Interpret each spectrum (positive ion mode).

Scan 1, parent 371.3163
	57.071 -> 52 [C4H9+]
	59.061 -> 16
	71.086 -> 59 [C5H11+]
	83.050 -> 14 [C5H7O+]
	85.102 -> 13 [C6H13+]
	88.113 -> 11
	89.060 -> 8
	90.977 -> 16
	101.060 -> 83 [C5H9O2+]
	111.045 -> 78 [C6H7O2+]
	129.055 -> 100 [C6H9O3+]
	147.066 -> 73 [C6H11O4+]
	185.118 -> 10 [C10H17O3+ (C12H26O lost)]
	302.939 -> 9
Interpretation: [M+H]+ of C22H42O4; probably Di(2-ethylhexyl) adipate, CCCCC(CC)COC(=O)CCCCC(=O)OCC(CC)CCCC or a near isomer. Likely class: Fatty Acyls. Observed at 76 s.
Possible structures for C22H42O4 [M+H]+ (probability): Di(2-ethylhexyl) adipate, CCCCC(CC)COC(=O)CCCCC(=O)OCC(CC)CCCC (0.44) | none of these (0.56)

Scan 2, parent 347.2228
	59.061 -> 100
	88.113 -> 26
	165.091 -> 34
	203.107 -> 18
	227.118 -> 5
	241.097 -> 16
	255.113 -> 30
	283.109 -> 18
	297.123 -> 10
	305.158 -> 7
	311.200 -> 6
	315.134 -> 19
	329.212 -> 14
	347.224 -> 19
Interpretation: Likely formula C21H30O4 ([M+H]+, ion C21H31O4+). Much of the strong signal is not assigned to this ion. Observed at 109 s.

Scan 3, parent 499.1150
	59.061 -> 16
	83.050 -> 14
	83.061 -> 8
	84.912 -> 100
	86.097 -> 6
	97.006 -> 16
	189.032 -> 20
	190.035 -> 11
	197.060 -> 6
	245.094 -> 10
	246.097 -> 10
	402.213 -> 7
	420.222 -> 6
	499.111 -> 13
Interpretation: Low-mass fragments fit 86.097 C5H12N+, 83.061 C4H7N2+, 59.061 C2H7N2+. Formula: undetermined. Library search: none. Observed at 131 s.

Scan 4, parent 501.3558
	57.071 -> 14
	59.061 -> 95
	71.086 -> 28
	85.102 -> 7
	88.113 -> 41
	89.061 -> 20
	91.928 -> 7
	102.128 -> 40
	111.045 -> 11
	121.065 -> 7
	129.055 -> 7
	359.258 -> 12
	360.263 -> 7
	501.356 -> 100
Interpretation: Low-mass fragments fit 102.128 C6H16N+, 89.061 C4H9O2+, 88.113 C5H14N+, 85.102 C6H13+, 71.086 C5H11+, 59.061 C2H7N2+, 57.071 C4H9+. Commonly read as 89.061 (polyethylene glycol unit), though other structures fit. Formula: undetermined. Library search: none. Observed at 167 s.

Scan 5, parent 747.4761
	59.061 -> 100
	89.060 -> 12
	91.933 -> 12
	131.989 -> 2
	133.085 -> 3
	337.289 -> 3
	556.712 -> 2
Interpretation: Low-mass fragments fit 89.060 C4H9O2+, 59.061 C2H7N2+. Formula: undetermined. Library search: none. Observed at 202 s.

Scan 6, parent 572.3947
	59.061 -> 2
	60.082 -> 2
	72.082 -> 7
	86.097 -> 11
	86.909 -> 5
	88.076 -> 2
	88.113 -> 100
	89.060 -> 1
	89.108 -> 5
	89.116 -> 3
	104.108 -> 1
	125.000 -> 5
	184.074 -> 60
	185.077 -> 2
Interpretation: Low-mass fragments fit 88.113 C5H14N+, 86.097 C5H12N+, 72.082 C4H10N+. Formula: undetermined. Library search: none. Observed at 225 s.

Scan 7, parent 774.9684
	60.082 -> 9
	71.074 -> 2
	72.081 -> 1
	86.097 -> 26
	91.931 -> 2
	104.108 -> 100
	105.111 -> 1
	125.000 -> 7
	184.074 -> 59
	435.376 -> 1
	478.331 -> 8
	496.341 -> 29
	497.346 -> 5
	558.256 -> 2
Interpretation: Low-mass fragments fit 104.108 C5H14NO+, 86.097 C5H12N+, 60.082 C3H10N+. Commonly read as 104.108 (choline), though other structures fit. Formula: undetermined. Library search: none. Observed at 231 s.

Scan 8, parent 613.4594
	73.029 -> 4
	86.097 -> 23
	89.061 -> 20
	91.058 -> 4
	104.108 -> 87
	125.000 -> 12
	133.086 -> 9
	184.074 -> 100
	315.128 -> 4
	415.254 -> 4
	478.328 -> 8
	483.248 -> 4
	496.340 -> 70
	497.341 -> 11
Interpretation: Low-mass fragments fit 104.108 C5H14NO+, 89.061 C4H9O2+, 86.097 C5H12N+. Commonly read as 104.108 (choline), 89.061 (polyethylene glycol unit), though other structures fit. Formula: undetermined. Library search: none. Observed at 234 s.

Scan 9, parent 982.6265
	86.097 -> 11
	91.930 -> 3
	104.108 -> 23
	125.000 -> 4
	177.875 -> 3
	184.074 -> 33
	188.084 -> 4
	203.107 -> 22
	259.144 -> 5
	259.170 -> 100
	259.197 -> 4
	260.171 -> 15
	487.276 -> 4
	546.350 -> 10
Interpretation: Low-mass fragments fit 104.108 C5H14NO+, 86.097 C5H12N+. Commonly read as 104.108 (choline), though other structures fit. Formula: undetermined. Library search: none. Observed at 298 s.

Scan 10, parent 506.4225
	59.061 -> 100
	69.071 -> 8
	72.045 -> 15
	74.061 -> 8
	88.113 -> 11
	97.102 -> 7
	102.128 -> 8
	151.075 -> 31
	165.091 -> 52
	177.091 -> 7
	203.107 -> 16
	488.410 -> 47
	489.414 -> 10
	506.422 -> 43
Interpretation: Low-mass fragments fit 102.128 C6H16N+, 97.102 C7H13+, 88.113 C5H14N+, 74.061 C3H8NO+, 72.045 C3H6NO+, 69.071 C5H9+, 59.061 C2H7N2+. Formula: undetermined. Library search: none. Observed at 334 s.

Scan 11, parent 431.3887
	57.071 -> 6 [C4H9+]
	59.061 -> 8
	69.071 -> 11 [C5H9+]
	71.086 -> 6 [C5H11+]
	83.086 -> 8 [C6H11+]
	89.060 -> 8
	90.977 -> 2
	91.931 -> 8
	97.102 -> 10 [C7H13+]
	111.117 -> 5 [C8H15+]
	165.091 -> 100 [C10H13O2+]
	166.095 -> 7
	415.254 -> 6
	431.388 -> 15 [C29H51O2+ precursor]
Interpretation: [M+H]+ of C29H50O2; a weak lead is alpha-Tocopherol, Cc1c(C)c2c(c(C)c1O)CCC(C)(CCCC(C)CCCC(C)CCCC(C)C)O2 or something close to it. Likely class: Prenol lipids. Observed at 444 s.
Possible structures for C29H50O2 [M+H]+ (probability): alpha-Tocopherol, Cc1c(C)c2c(c(C)c1O)CCC(C)(CCCC(C)CCCC(C)CCCC(C)C)O2 (0.62) | COc1cc2c(c(C)c1C)OC(C)(CCCC(C)CCCC(C)CCCC(C)C)CC2 (0.03) | none of these (0.35)

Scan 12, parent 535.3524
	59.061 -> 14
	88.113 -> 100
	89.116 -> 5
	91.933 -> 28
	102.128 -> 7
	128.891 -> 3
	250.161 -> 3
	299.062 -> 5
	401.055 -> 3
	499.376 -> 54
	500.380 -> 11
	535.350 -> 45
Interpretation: Mass differences fit HCl to 499.376. Low-mass fragments fit 102.128 C6H16N+, 88.113 C5H14N+, 59.061 C2H7N2+. Formula: undetermined. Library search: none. Observed at 455 s.

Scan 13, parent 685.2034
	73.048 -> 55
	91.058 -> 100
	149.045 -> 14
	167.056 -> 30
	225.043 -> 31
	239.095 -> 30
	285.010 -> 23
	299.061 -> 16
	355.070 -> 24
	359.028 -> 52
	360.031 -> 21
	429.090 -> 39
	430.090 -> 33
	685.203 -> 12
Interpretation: Reads as siloxane background ion. Observed at 584 s.

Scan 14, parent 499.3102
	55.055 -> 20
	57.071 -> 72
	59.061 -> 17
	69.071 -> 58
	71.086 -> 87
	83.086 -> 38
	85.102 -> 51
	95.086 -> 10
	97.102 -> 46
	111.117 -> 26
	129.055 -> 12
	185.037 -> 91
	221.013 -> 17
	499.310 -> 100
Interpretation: Low-mass fragments fit 111.117 C8H15+, 97.102 C7H13+, 95.086 C7H11+, 85.102 C6H13+, 83.086 C6H11+, 71.086 C5H11+, 69.071 C5H9+, 59.061 C2H7N2+, 57.071 C4H9+, 55.055 C4H7+. Formula: undetermined. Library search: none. Observed at 605 s.

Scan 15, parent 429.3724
	57.071 -> 9 [C4H9+]
	59.061 -> 23
	71.086 -> 12 [C5H11+]
	91.928 -> 11
	91.934 -> 8
	149.096 -> 23 [C10H13O+]
	163.112 -> 12 [C11H15O+]
	164.071 -> 13
	165.091 -> 33 [C10H13O2+]
	177.091 -> 23 [C11H13O2+]
	179.107 -> 27 [C11H15O2+]
	191.107 -> 21 [C12H15O2+]
	205.123 -> 21 [C13H17O2+]
	429.374 -> 100 [C29H49O2+ precursor]
Interpretation: Tentative composition C29H49O2+. Likely class: Prenol lipids. Observed at 661 s.
Possible structures (probability): Cc1c(C)c2c(c(C)c1O)C=CC(C)(CCCC(C)CCCC(C)CCCC(C)C)O2 as [M+H]+ (0.25) | Tocopherylquinone, CC1=C(C)C(=O)C(CCC(C)(O)CCCC(C)CCCC(C)CCCC(C)C)=C(C)C1=O as [M+H-H2O]+ (0.08) | CC(=CCC1=C(C)C(=O)C(C)=C(C)C1=O)CCCC(C)CCCC(C)CCCC(C)C as [M+H]+ (0.05) | Cc1c(C)c2c(c(C)c1O)CCC(C)(CCCC(C)CCCC(C)CCC1CC1C)O2 as [M+H]+ (0.03) | none of these (0.59)

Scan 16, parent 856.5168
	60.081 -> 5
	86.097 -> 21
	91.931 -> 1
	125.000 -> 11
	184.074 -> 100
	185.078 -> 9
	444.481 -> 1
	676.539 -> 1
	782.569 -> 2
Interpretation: Low-mass fragments fit 86.097 C5H12N+, 60.081 C3H10N+. Formula: undetermined. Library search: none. Observed at 678 s.

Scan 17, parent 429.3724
	57.071 -> 12 [C4H9+]
	59.061 -> 9
	71.086 -> 11 [C5H11+]
	85.102 -> 6 [C6H13+]
	91.931 -> 6
	121.101 -> 6 [C9H13+]
	149.096 -> 21 [C10H13O+]
	163.112 -> 7 [C11H15O+]
	165.091 -> 27 [C10H13O2+]
	177.091 -> 22 [C11H13O2+]
	179.107 -> 26 [C11H15O2+]
	191.107 -> 14 [C12H15O2+]
	205.123 -> 14 [C13H17O2+]
	429.373 -> 100 [C29H49O2+ precursor]
Interpretation: Tentative composition C29H49O2+. Likely class: Prenol lipids. Observed at 692 s.
Possible structures (probability): Cc1c(C)c2c(c(C)c1O)C=CC(C)(CCCC(C)CCCC(C)CCCC(C)C)O2 as [M+H]+ (0.13) | Tocopherylquinone, CC1=C(C)C(=O)C(CCC(C)(O)CCCC(C)CCCC(C)CCCC(C)C)=C(C)C1=O as [M+H-H2O]+ (0.09) | Cc1c(O)c(C)c2c(c1CO)OC(C)(CCCC(C)CCCC(C)CCCC(C)C)CC2 as [M+H-H2O]+ (0.05) | CC(=CCC1=C(C)C(=O)C(C)=C(C)C1=O)CCCC(C)CCCC(C)CCCC(C)C as [M+H]+ (0.05) | CC1=C(C)C2=C(CCC(C)(CCCC(C)CCCC(C)CCCC(C)C)O2)C(C)(O)C1=O as [M+H-H2O]+ (0.04) | none of these (0.64)

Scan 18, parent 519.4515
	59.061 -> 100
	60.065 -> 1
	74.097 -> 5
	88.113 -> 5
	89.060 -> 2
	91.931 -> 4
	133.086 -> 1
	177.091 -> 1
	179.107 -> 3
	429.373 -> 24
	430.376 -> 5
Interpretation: Formula candidates: C32H59N2O3+ (82% of fragment height). If right, neutral C32H58N2O3, [M+H]+. If C32H59N2O3+: main product ions: 429.373 C29H49O2+, 88.113 C5H14N+, 74.097 C4H12N+, 59.061 C2H7N2+. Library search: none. Observed at 695 s.

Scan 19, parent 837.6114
	60.082 -> 4 [C3H10N+]
	71.086 -> 1
	86.097 -> 17 [C5H12N+]
	87.100 -> 3
	95.086 -> 1
	104.108 -> 2
	125.000 -> 10 [C2H6O4P+]
	146.982 -> 3
	184.074 -> 100
	185.077 -> 13
	186.078 -> 6
Interpretation: Tentative composition C47H86N2O8P+. Observed at 751 s.

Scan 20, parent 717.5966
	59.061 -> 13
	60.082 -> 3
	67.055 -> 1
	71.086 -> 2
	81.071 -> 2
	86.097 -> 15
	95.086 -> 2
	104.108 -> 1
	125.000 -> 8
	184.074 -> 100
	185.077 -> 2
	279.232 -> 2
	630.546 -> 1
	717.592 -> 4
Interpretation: Low-mass fragments fit 86.097 C5H12N+, 59.061 C2H7N2+. Formula: undetermined. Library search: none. Observed at 765 s.

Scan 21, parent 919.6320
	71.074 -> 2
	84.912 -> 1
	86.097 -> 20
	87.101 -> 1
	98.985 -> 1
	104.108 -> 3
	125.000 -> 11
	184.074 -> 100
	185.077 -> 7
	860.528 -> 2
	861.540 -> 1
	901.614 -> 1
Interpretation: Tentative composition C48H90N2O12P+. The selected precursor is its M+2 isotope peak. Observed at 770 s.

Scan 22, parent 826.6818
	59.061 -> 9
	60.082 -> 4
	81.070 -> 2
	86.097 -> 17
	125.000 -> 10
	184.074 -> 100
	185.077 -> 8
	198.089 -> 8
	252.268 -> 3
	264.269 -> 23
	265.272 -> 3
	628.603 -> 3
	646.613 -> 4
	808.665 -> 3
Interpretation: Low-mass fragments fit 86.097 C5H12N+, 59.061 C2H7N2+. Formula: undetermined. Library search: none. Observed at 832 s.

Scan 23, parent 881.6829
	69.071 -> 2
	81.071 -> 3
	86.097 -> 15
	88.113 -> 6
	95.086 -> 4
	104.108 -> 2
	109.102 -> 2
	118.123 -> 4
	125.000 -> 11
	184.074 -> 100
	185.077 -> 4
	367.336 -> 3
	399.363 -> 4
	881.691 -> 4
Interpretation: Low-mass fragments fit 88.113 C5H14N+, 86.097 C5H12N+. Formula: undetermined. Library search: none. Observed at 884 s.

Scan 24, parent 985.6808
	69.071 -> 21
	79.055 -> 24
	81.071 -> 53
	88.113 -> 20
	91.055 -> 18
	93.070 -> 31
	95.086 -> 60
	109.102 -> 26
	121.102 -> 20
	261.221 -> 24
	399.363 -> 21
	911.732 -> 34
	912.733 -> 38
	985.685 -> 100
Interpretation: Low-mass fragments fit 121.102 C9H13+, 109.102 C8H13+, 95.086 C7H11+, 93.070 C7H9+, 91.055 C7H7+, 88.113 C5H14N+, 81.071 C6H9+, 79.055 C6H7+, 69.071 C5H9+. Commonly read as 91.055 (benzyl or tropylium), though other structures fit. Formula: undetermined. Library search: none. Observed at 892 s.

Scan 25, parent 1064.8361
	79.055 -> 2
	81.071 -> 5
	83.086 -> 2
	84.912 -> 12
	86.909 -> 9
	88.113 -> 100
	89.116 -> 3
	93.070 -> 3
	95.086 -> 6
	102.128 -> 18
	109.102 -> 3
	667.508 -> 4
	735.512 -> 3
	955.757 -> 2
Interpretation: Low-mass fragments fit 102.128 C6H16N+, 95.086 C7H11+, 88.113 C5H14N+, 81.071 C6H9+. Formula: undetermined. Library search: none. Observed at 892 s.

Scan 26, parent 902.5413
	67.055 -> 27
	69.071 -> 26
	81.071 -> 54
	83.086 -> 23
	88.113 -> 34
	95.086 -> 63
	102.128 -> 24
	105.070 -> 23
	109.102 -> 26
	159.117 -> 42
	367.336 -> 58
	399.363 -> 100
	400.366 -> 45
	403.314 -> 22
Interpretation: Low-mass fragments fit 159.117 C12H15+, 109.102 C8H13+, 105.070 C8H9+, 102.128 C6H16N+, 95.086 C7H11+, 88.113 C5H14N+, 83.086 C6H11+, 81.071 C6H9+, 69.071 C5H9+, 67.055 C5H7+. Formula: undetermined. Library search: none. Observed at 940 s.

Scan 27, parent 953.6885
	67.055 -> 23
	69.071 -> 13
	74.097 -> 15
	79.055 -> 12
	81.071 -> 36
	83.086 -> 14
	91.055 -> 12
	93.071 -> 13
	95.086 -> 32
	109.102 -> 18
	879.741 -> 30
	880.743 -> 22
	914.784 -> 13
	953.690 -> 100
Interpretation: Low-mass fragments fit 109.102 C8H13+, 95.086 C7H11+, 93.071 C7H9+, 91.055 C7H7+, 83.086 C6H11+, 81.071 C6H9+, 79.055 C6H7+, 74.097 C4H12N+, 69.071 C5H9+, 67.055 C5H7+. Commonly read as 91.055 (benzyl or tropylium), though other structures fit. Formula: undetermined. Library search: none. Observed at 986 s.

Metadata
Organism or sample type: Homo sapiens
Instrument: Q-Exactive
Preparation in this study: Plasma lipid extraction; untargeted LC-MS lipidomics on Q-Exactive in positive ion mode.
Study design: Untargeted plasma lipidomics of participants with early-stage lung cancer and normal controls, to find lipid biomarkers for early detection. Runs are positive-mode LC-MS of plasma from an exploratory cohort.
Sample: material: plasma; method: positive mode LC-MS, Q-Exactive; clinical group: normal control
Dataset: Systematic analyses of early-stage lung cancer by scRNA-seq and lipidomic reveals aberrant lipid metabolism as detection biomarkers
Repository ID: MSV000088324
